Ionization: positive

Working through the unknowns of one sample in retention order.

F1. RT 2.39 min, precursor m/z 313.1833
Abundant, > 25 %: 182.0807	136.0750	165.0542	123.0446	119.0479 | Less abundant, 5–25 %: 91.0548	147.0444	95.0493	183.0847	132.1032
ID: Fragments with one fitting formula: 91.0548 C7H7+. Commonly read as 91.0548 (benzyl or tropylium), though other structures fit.

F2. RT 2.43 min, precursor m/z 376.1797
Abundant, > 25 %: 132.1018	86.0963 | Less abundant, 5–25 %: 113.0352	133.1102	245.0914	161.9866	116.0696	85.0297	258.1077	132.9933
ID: Best ion formula, uncertain: C20H26NO6+. (p = 0.52).
Annotated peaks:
85.0297: C4H5O2+
86.0963: C5H12N+
116.0696: C5H10NO2+
132.1018: C6H14NO2+
Ranked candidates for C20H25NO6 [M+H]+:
0.15 CCCCC(NC(=O)C(C)Oc1ccc2c(C)c(C)c(=O)oc2c1)C(=O)O
0.07 CCCCC(NC(=O)C(C)Oc1ccc2c(CC)cc(=O)oc2c1)C(=O)O
0.03 Cc1c(C)c2ccc(OC(C)C(=O)NC(CC(C)C)C(=O)O)cc2oc1=O
0.03 CCc1cc(=O)oc2cc(OC(C)C(=O)NC(CC(C)C)C(=O)O)ccc12
0.72 not listed

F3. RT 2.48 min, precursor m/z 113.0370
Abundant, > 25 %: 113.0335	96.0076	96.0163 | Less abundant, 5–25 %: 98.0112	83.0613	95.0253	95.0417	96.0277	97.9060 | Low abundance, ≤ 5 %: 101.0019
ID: Neutral losses: H2O to 95.0253.

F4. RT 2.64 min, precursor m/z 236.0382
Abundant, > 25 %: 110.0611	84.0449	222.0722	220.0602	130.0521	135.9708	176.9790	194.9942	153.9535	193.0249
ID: No annotation.

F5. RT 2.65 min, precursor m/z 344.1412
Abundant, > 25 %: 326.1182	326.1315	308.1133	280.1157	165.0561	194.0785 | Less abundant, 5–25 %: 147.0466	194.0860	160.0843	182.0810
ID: No confident match or formula.

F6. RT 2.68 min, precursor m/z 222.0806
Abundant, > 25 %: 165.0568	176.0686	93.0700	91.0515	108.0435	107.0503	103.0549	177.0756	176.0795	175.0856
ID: Best ion formula, uncertain: C11H12NO4+. This scan alone may not settle the call.

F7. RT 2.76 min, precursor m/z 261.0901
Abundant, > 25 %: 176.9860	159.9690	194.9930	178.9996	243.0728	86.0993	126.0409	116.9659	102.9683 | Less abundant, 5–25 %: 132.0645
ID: Fragments with one fitting formula: 132.0645 C5H10NO3+.

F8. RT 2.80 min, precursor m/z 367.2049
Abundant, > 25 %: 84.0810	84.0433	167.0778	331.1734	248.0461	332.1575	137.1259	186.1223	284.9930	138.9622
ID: Best ion formula, uncertain: C22H27N2O3+. Some main peaks are unassigned, so the spectrum may be mixed.
